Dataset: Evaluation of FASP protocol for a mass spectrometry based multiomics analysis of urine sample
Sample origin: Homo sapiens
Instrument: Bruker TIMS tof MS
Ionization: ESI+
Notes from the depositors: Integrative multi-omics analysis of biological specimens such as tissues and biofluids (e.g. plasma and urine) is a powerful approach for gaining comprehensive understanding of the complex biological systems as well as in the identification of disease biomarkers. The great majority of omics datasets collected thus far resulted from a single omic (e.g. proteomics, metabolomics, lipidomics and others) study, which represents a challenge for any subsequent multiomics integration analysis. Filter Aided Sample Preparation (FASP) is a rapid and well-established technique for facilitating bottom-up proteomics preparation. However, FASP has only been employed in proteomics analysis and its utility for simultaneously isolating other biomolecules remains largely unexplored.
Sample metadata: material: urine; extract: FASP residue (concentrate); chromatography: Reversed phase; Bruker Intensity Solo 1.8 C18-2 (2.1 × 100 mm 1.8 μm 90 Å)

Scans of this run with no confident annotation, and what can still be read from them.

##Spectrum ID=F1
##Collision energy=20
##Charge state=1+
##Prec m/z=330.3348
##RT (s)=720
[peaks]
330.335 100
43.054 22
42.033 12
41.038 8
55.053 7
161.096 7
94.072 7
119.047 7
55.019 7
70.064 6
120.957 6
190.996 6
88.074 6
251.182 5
Best ion formula, uncertain: C20H44NO2+. A better scan would help confirm this.

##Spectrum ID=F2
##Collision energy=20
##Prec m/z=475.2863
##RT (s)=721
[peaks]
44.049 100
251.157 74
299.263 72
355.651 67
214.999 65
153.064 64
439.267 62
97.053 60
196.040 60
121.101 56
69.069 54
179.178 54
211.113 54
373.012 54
Low-mass fragments fit 121.101 C9H13+, 69.069 C5H9+, 44.049 C2H6N+.

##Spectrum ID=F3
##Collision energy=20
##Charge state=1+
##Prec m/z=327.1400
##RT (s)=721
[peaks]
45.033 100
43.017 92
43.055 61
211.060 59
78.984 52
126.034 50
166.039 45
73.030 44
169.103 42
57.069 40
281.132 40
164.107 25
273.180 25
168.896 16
Low-mass fragments fit 57.069 C4H9+, 45.033 C2H5O+, 43.055 C3H7+.

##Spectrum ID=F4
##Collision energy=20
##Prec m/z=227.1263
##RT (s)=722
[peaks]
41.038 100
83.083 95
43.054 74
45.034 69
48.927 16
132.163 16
Low-mass fragments fit 43.054 C3H7+, 41.038 C3H5+.

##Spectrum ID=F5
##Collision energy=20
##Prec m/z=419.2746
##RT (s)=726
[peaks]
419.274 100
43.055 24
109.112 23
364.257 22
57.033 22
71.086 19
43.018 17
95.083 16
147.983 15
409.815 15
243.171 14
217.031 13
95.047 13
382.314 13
Low-mass fragments fit 57.033 C3H5O+. The spectrum may be mixed.

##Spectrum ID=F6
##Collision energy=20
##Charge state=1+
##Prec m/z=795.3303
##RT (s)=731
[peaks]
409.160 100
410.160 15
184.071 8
Tentatively Cc1ccc(C2OC3COC(c4ccc(C)cc4)OC3C(C(O)CO)O2)cc1 (C22H26O6, [2M+Na]+). This ion alone may not settle the call.
Assigned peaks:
  409.160 C22H26NaO6+

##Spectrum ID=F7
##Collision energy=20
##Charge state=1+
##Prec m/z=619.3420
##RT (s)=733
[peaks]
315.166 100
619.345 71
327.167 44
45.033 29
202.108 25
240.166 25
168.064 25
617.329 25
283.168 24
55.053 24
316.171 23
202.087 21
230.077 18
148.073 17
Likely Stercobilinogen, CCC1C(=O)NC(Cc2[nH]c(Cc3[nH]c(CC4NC(=O)C(C)C4CC)c(C)c3CCC(=O)O)c(CCC(=O)O)c2C)C1C (C33H48N4O6, [M+Na]+). A better scan would help confirm this.
Assigned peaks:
  619.345 C33H48N4NaO6+ (precursor)
  327.167 C17H24N2NaO3+
  283.168 C19H23O2+
  230.077 C11H13NNaO3+
  168.064 C8H10NO3+
  148.073 C7H11NNaO+
  55.053 C4H7+
  45.033 C2H5O+
Chance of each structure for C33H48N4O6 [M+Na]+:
  Stercobilinogen, CCC1C(=O)NC(Cc2[nH]c(Cc3[nH]c(CC4NC(=O)C(C)C4CC)c(C)c3CCC(=O)O)c(CCC(=O)O)c2C)C1C (0.72)
  not listed (0.28)

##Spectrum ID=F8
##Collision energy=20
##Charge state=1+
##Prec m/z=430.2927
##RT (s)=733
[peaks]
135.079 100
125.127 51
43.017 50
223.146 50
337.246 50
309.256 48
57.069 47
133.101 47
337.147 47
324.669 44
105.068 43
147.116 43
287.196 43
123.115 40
Best ion formula, uncertain: C26H40NO4+.
